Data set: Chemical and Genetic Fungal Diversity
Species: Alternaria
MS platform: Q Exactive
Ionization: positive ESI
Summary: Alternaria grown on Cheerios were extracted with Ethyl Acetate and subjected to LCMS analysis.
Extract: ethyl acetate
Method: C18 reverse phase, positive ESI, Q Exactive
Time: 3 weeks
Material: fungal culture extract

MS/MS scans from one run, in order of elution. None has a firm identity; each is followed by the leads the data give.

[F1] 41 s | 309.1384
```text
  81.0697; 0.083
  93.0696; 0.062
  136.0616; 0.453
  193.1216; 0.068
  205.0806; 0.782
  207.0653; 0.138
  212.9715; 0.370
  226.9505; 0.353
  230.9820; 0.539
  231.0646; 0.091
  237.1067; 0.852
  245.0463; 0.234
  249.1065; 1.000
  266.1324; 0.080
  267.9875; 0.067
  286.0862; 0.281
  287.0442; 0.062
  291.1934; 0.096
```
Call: Fragments with one fitting formula: 136.0616 C5H6N5+, 93.0696 C7H9+, 81.0697 C6H9+. Commonly read as 136.0616 (protonated adenine), though other structures fit. No confident formula. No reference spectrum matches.

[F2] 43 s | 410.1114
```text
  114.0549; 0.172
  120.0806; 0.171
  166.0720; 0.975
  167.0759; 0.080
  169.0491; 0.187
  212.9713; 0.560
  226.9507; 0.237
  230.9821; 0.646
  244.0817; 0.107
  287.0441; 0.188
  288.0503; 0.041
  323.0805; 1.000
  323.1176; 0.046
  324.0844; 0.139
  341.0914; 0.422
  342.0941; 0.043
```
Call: Fragments with one fitting formula: 169.0491 C8H9O4+, 166.0720 C6H8N5O+, 120.0806 C8H10N+, 114.0549 C5H8NO2+. Commonly read as 120.0806 (phenylalanine immonium), though other structures fit. Candidate ion formulas, none certain: C16H20N5O6S+, score 0.19. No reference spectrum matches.

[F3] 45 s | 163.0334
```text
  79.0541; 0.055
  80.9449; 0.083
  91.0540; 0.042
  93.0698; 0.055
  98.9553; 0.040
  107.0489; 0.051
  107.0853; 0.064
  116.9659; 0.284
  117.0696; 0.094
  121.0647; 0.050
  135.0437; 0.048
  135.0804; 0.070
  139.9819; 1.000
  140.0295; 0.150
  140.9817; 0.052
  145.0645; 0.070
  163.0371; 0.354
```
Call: No confident formula. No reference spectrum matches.

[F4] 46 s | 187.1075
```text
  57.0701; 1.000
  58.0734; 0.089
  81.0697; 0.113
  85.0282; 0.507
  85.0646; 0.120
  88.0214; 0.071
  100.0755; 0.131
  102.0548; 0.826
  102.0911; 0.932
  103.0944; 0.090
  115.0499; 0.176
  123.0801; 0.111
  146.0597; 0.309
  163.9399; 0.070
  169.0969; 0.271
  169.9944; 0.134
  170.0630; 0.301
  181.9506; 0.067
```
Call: Ion formula probably C8H15N2O3+.
Peak assignments: m/z 169.0969 C8H13N2O2+ (H2O lost); m/z 115.0499 C4H7N2O2+ (C4H8O lost); m/z 102.0911 C5H12NO+ (C3H3NO2 lost); m/z 102.0548 C4H8NO2+ (C4H7NO lost); m/z 100.0755 C5H10NO+ (C3H5NO2 lost); m/z 85.0646 C5H9O+ (C3H6N2O2 lost); m/z 85.0282 C4H5O2+ (C4H10N2O lost); m/z 81.0697 C6H9+ (C2H6N2O3 lost); m/z 57.0701 C4H9+ (C4H6N2O3 lost)

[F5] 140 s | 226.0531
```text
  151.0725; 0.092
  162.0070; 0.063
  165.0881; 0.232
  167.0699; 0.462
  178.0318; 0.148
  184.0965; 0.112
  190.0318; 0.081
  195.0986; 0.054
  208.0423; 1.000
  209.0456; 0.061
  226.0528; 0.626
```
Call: Ion formula probably C10H12NO3S+.
Peak assignments: m/z 226.0528 C10H12NO3S+ precursor; m/z 208.0423 C10H10NO2S+ (H2O lost); m/z 190.0318 C10H8NOS+ (2 H2O lost); m/z 178.0318 C9H8NOS+ (CH4O2 lost); m/z 167.0699 C9H11O3+ (CHNS lost)

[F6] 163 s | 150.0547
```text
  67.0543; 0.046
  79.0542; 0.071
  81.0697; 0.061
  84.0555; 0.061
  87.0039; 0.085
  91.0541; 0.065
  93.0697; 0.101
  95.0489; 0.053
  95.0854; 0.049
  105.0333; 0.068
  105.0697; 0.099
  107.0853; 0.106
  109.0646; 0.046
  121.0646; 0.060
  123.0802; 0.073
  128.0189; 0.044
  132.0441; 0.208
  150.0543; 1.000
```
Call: C8H8NO2+; most likely C8H7NO2 as [M+H]+. No structure assigned.

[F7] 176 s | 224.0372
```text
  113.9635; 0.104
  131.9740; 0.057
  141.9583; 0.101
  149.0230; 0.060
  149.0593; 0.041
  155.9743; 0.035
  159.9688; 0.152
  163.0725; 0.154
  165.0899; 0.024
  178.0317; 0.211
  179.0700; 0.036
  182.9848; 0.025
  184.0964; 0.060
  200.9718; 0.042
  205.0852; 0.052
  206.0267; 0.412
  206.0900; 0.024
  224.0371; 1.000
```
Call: Ion formula probably C10H10NO3S+. Another ion of the same compound would help confirm this.
Peak assignments: m/z 224.0371 C10H10NO3S+ precursor; m/z 206.0267 C10H8NO2S+ (H2O lost); m/z 178.0317 C9H8NOS+ (CH2O2 lost); m/z 149.0593 C9H9O2+ (CHNOS lost); m/z 149.0230 C8H5O3+ (C2H5NS lost); m/z 141.9583 C4NO3S+ (C6H10 lost); m/z 131.9740 C3H2NO3S+ (C7H8 lost); m/z 113.9635 C3NO2S+ (C7H10O lost)

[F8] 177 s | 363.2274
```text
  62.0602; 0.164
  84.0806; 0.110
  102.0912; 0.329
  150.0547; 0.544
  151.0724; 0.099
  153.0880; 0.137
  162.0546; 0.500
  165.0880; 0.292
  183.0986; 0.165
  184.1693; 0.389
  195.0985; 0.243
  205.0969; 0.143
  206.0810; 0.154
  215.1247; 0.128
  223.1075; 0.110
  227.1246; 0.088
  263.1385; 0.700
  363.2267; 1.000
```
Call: Fragments with one fitting formula: 102.0912 C5H12NO+, 84.0806 C5H10N+, 62.0602 C2H8NO+. Commonly read as 84.0806 (lysine or pipecolate immonium), though other structures fit. Candidate ion formulas, none certain: C20H31N2O4+, score 0.09. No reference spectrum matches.

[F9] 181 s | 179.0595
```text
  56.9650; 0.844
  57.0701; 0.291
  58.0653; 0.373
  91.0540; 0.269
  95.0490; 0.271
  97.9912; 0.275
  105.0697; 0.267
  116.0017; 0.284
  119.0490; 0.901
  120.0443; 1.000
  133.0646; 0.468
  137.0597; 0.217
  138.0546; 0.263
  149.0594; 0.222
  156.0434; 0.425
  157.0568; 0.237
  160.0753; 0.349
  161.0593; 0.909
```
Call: Fragments with one fitting formula: 137.0597 C8H9O2+, 105.0697 C8H9+, 58.0653 C3H8N+, 57.0701 C4H9+. No confident formula. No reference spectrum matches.

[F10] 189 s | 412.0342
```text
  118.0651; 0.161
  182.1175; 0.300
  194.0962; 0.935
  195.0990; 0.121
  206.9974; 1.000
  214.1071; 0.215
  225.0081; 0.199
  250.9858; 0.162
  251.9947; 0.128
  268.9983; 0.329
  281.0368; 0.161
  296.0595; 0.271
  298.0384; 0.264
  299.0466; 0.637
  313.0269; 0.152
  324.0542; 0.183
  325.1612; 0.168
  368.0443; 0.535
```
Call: Precursor loses CO2 to 368.0443. Fragments with one fitting formula: 118.0651 C8H8N+. Candidate ion formulas, none certain: C18H16Cl2NO6+, score 0.11. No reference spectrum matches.

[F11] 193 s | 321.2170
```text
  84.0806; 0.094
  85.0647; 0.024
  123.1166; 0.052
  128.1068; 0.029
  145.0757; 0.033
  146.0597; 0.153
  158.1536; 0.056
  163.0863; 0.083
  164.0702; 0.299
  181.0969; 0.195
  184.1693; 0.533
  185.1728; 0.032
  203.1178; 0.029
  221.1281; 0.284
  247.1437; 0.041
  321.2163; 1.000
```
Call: Fragments with one fitting formula: 158.1536 C9H20NO+, 145.0757 C9H9N2+, 128.1068 C7H14NO+, 123.1166 C9H15+, 84.0806 C5H10N+. Commonly read as 84.0806 (lysine or pipecolate immonium), though other structures fit. Candidate ion formulas, none certain: C18H29N2O3+, score 0.38. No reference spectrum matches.

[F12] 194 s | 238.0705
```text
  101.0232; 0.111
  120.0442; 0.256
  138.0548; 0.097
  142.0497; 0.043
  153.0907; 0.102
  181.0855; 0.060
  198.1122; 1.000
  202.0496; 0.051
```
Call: C11H12NO5+; most likely C11H11NO5 as [M+H]+. No structure assigned. Much of the strong signal is not assigned to this ion.

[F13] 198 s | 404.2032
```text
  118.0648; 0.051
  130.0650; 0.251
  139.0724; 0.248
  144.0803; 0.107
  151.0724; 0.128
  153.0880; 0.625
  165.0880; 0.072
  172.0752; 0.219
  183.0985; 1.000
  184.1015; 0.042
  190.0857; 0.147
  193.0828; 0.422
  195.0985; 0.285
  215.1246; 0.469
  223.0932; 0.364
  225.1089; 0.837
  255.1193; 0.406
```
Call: Ion formula probably C20H31NNaO6+. Another ion of the same compound would help confirm this.
Peak assignments: m/z 255.1193 C11H20NaO5+ (C9H11NO lost); m/z 225.1089 C10H18NaO4+ (C10H13NO2 lost); m/z 223.0932 C10H16NaO4+ (C10H15NO2 lost); m/z 215.1246 C9H20NaO4+ (C11H11NO2 lost); m/z 195.0985 C9H16NaO3+; m/z 193.0828 C9H14NaO3+; m/z 190.0857 C11H12NO2+; m/z 183.0985 C8H16NaO3+; m/z 172.0752 C11H10NO+; m/z 165.0880 C8H14NaO2+; m/z 153.0880 C7H14NaO2+; m/z 151.0724 C7H12NaO2+; m/z 144.0803 C10H10N+; m/z 139.0724 C6H12NaO2+; m/z 130.0650 C9H8N+; m/z 118.0648 C8H8N+

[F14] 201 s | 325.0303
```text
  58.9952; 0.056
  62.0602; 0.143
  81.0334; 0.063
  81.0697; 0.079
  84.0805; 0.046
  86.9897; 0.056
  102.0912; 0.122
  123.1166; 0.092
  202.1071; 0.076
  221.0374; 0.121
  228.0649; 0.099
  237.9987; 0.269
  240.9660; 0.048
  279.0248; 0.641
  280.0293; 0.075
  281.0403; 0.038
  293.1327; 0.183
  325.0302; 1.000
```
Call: Precursor loses CH2O2 to 279.0248. Candidate ion formulas, none certain: C13H13N2O4S2+, score 0.80. The first would be C13H12N2O4S2 as [M+H]+. Under C13H13N2O4S2+: fragment formulas: 281.0403 C12H13N2O2S2+, 279.0248 C12H11N2O2S2+, 237.9987 C10H8NO2S2+, 228.0649 C13H10NO3+, 221.0374 C10H9N2O2S+, 86.9897 C3H3OS+, 81.0697 C6H9+, 81.0334 C5H5O+, 58.9952 C2H3S+. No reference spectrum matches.

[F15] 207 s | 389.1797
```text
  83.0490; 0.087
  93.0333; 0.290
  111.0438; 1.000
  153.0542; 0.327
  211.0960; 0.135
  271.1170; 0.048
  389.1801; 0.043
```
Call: C18H29O9+; most likely C18H28O9 as [M+H]+. No structure assigned.
Peak assignments: m/z 389.1801 C18H29O9+ precursor; m/z 271.1170 C13H19O6+ (C5H10O3 lost); m/z 211.0960 C11H15O4+ (C7H14O5 lost); m/z 153.0542 C8H9O3+; m/z 111.0438 C6H7O2+; m/z 93.0333 C6H5O+; m/z 83.0490 C5H7O+

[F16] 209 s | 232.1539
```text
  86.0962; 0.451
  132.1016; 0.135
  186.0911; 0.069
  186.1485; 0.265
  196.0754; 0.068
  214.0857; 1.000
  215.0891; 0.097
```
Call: The ion is C11H22NO4+. Much of the strong signal is not assigned to this ion.

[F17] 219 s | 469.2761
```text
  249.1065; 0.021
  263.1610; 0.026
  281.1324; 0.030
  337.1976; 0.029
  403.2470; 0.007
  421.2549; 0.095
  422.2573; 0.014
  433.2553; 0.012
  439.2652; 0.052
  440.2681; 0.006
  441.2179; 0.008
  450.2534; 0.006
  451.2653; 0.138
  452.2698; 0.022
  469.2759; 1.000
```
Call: Ion formula probably C23H42NaO8+.
Peak assignments: m/z 469.2759 C23H42NaO8+ precursor; m/z 451.2653 C23H40NaO7+ (H2O lost); m/z 439.2652 C22H40NaO7+ (CH2O lost); m/z 421.2549 C22H38NaO6+ (CH4O2 lost); m/z 337.1976 C17H30NaO5+ (C6H12O3 lost); m/z 263.1610 C14H24NaO3+

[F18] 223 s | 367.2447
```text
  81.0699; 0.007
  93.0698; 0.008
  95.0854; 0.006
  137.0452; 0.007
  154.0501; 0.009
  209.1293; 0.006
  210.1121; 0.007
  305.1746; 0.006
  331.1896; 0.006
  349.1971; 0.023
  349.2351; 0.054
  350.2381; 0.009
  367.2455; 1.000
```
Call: C19H36NaO5+; most likely C19H36O5 as [M+Na]+. No structure assigned.
Peak assignments: m/z 367.2455 C19H36NaO5+ precursor; m/z 349.2351 C19H34NaO4+ (H2O lost); m/z 95.0854 C7H11+; m/z 93.0698 C7H9+; m/z 81.0699 C6H9+
Possible structures for C19H36O5 [M+Na]+ (probability): bempedoic acid, CC(C)(CCCCCC(O)CCCCCC(C)(C)C(=O)O)C(=O)O, p=0.39; other, p=0.61

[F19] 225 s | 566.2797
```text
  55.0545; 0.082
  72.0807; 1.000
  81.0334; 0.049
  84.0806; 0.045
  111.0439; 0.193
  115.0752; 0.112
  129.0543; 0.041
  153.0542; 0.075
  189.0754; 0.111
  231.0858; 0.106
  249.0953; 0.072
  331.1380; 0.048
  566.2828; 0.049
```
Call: Fragments with one fitting formula: 153.0542 C8H9O3+, 115.0752 C6H11O2+, 111.0439 C6H7O2+, 72.0807 C4H10N+, 55.0545 C4H7+. No confident formula. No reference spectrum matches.

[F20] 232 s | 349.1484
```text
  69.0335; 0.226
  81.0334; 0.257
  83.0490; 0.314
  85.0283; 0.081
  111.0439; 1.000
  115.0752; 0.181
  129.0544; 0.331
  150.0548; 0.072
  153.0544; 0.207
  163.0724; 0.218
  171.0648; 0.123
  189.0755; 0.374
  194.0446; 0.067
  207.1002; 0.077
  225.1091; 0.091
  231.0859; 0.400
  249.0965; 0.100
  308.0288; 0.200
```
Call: C15H25O9+; most likely C15H24O9 as [M+H]+. No structure assigned.
Peak assignments: m/z 249.0965 C10H17O7+ (C5H8O2 lost); m/z 231.0859 C10H15O6+ (C5H10O3 lost); m/z 207.1002 C12H15O3+ (C3H10O6 lost); m/z 189.0755 C8H13O5+ (C7H12O4 lost); m/z 171.0648 C8H11O4+ (C7H14O5 lost); m/z 153.0544 C8H9O3+ (C7H16O6 lost); m/z 129.0544 C6H9O3+; m/z 115.0752 C6H11O2+; m/z 111.0439 C6H7O2+; m/z 85.0283 C4H5O2+; m/z 83.0490 C5H7O+; m/z 81.0334 C5H5O+; m/z 69.0335 C4H5O+

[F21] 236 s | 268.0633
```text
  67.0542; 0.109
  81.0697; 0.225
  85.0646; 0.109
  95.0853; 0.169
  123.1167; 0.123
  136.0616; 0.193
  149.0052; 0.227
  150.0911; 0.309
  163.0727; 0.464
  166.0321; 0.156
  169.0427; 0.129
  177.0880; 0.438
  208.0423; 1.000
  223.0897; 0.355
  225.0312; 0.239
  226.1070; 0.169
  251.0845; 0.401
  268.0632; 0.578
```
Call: Ion formula probably C12H14NO4S+.

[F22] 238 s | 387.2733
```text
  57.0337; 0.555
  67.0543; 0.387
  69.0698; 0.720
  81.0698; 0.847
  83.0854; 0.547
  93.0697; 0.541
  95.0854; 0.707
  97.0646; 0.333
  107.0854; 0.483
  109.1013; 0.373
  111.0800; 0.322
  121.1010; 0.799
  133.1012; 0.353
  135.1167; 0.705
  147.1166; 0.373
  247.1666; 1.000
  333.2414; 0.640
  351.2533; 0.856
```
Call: C21H39O6+; most likely C21H38O6 as [M+H]+. No structure assigned.
Peak assignments: m/z 351.2533 C21H35O4+ (2 H2O lost); m/z 333.2414 C21H33O3+ (3 H2O lost); m/z 147.1166 C11H15+; m/z 135.1167 C10H15+; m/z 133.1012 C10H13+; m/z 111.0800 C7H11O+; m/z 109.1013 C8H13+; m/z 107.0854 C8H11+; m/z 97.0646 C6H9O+; m/z 95.0854 C7H11+; m/z 93.0697 C7H9+; m/z 83.0854 C6H11+; m/z 81.0698 C6H9+; m/z 69.0698 C5H9+; m/z 67.0543 C5H7+; m/z 57.0337 C3H5O+

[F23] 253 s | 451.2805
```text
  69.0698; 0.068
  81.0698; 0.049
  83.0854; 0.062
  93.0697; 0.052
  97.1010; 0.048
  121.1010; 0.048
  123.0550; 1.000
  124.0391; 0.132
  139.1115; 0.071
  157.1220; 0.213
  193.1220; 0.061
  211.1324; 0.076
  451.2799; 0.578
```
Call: C24H39N2O6+; most likely C24H39N2O6 as [M]+. No structure assigned.
Peak assignments: m/z 451.2799 C24H39N2O6+ precursor; m/z 211.1324 C12H19O3+; m/z 193.1220 C12H17O2+; m/z 157.1220 C9H17O2+; m/z 139.1115 C9H15O+; m/z 124.0391 C6H6NO2+; m/z 123.0550 C6H7N2O+; m/z 97.1010 C7H13+; m/z 93.0697 C7H9+; m/z 83.0854 C6H11+; m/z 81.0698 C6H9+; m/z 69.0698 C5H9+

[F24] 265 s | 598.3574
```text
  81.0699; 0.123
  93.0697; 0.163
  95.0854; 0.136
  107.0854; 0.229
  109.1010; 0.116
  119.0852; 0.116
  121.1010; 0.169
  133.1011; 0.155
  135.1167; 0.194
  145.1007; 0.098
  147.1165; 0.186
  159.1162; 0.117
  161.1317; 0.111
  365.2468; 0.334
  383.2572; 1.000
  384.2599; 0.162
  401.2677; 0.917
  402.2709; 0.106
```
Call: C31H52NO10+; most likely C31H48O10 as [M+NH4]+. No structure assigned.
Peak assignments: m/z 401.2677 C25H37O4+ (C6H15NO6 lost); m/z 161.1317 C12H17+; m/z 159.1162 C12H15+; m/z 147.1165 C11H15+; m/z 145.1007 C11H13+; m/z 135.1167 C10H15+; m/z 133.1011 C10H13+; m/z 119.0852 C9H11+; m/z 109.1010 C8H13+; m/z 107.0854 C8H11+; m/z 95.0854 C7H11+; m/z 93.0697 C7H9+; m/z 81.0699 C6H9+

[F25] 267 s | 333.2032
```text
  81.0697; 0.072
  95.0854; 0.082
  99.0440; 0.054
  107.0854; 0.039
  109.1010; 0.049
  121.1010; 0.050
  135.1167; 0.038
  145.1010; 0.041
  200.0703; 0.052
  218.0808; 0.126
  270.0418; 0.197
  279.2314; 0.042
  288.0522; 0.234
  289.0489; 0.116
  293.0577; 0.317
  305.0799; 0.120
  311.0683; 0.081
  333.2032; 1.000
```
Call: C18H30NaO4+; most likely C18H30O4 as [M+Na]+. No structure assigned.
